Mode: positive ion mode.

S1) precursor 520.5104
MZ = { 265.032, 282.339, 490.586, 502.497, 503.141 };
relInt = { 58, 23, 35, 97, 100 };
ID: Best ion formula, uncertain: C34H66NO2+. A better scan would help confirm this. Much of the strong signal is not assigned to this ion. RT = 1253 s

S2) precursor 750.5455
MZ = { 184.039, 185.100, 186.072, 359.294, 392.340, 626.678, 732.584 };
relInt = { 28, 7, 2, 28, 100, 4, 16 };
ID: Best ion formula, uncertain: C43H77NO7P+. RT = 1256 s

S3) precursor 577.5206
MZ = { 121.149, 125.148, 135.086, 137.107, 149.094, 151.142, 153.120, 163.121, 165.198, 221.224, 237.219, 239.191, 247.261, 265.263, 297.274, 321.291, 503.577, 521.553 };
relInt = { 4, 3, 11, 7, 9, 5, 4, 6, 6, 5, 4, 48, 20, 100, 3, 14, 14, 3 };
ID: The ion is C37H69O4+. A better scan would help confirm this. Much of the strong signal is not assigned to this ion. RT = 1257 s

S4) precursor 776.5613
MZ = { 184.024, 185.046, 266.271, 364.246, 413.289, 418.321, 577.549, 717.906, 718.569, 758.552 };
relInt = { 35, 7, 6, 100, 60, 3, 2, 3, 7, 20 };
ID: Best ion formula, uncertain: C45H79NO7P+. RT = 1257 s

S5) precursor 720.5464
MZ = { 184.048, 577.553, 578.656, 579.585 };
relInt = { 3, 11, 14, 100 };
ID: Best ion formula, uncertain: C39H77NO8P+. What was isolated is the M+2 isotope of that ion. RT = 1258 s

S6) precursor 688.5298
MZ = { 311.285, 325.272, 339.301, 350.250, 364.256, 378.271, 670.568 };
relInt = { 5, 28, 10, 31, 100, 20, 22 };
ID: Best ion formula, uncertain: C38H75NO7P+. A better scan would help confirm this. RT = 1265 s

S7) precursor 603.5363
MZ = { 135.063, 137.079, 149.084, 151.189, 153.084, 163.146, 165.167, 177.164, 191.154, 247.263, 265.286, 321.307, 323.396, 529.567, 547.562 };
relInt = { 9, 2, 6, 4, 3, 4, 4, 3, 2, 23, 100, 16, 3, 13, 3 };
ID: The ion is C39H71O4+. A better scan would help confirm this. RT = 1273 s

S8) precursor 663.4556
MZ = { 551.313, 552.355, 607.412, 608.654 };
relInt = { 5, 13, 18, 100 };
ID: The ion is C42H64O4P+. A better scan would help confirm this. Much of the strong signal is not assigned to this ion. RT = 1276 s

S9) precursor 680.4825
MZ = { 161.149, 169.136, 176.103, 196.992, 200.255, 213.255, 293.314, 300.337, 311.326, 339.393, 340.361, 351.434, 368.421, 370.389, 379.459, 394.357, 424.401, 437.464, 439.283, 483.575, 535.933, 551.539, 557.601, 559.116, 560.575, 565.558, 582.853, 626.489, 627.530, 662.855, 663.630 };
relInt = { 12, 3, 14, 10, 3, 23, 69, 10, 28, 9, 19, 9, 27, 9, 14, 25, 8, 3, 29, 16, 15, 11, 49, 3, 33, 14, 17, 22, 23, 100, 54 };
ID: Best ion formula, uncertain: C42H67NO4P+. Another ion of the same compound would help confirm this. Much of the strong signal is not assigned to this ion. RT = 1279 s

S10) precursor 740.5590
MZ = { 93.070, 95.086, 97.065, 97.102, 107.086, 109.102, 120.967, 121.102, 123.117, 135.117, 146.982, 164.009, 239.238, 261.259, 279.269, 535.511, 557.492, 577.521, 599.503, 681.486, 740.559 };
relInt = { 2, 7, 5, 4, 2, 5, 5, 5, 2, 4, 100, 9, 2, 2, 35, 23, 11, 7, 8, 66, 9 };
ion = ["", "C7H11+", "C6H9O+", "C7H13+", "", "C8H13+", "", "C9H13+", "", "C10H15+", "C2H5NaO4P+", "C2H8NNaO4P+", "", "", "C19H35O+", "C35H67O3+", "C35H66NaO3+ (C5H14NO4P lost)", "C37H69O4+ (C3H11NNaO3P lost)", "", "C37H71NaO7P+ (C3H9N lost)", "C40H80NNaO7P+ (precursor)"]
ID: Ion C40H80NNaO7P+, likely [M+Na]+ of C40H80NO7P; structure open. Likely class: Glycerophospholipids. Confidence 0.88. RT = 1281 s

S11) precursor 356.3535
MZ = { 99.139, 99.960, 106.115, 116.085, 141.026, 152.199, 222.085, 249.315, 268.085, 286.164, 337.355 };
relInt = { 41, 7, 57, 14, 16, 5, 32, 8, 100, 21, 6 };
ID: Best ion formula, uncertain: C22H46NO2+. Much of the strong signal is not assigned to this ion. RT = 1281 s

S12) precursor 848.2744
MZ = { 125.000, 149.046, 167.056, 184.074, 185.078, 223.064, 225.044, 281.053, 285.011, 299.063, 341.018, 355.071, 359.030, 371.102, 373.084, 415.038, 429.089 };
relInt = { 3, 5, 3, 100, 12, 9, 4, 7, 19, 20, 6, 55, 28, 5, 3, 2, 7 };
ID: Likely siloxane background ion. Confidence 0.95. RT = 1284 s

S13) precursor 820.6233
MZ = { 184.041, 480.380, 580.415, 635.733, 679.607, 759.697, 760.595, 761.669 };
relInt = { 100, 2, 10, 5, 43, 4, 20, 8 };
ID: Best ion formula, uncertain: C48H87NO7P+. A better scan would help confirm this. Much of the strong signal is not assigned to this ion. RT = 1285 s

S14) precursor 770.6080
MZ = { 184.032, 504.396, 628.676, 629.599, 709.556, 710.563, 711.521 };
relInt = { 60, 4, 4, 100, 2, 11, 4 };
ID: Best ion formula, uncertain: C44H85NO7P+. RT = 1290 s

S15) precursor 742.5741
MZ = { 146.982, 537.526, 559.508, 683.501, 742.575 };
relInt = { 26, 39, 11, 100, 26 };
ion = ["C2H5NaO4P+", "C35H69O3+", "C35H68NaO3+ (C5H14NO4P lost)", "C37H73NaO7P+ (C3H9N lost)", "C40H82NNaO7P+ (precursor)"]
ID: Ion C40H82NNaO7P+, likely [M+Na]+ of C40H82NO7P; structure open. Confidence 0.95. RT = 1294 s

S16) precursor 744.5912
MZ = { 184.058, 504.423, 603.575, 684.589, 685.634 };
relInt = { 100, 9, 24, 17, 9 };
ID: Best ion formula, uncertain: C42H83NO7P+. A better scan would help confirm this. RT = 1296 s

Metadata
Organism: Homo sapiens
Instrument: LTQ Orbitrap Velos
Treatment: viral protein NSP10 plasmid
Material: cells
Strain: HEK293T
Time: 48 h
Dataset: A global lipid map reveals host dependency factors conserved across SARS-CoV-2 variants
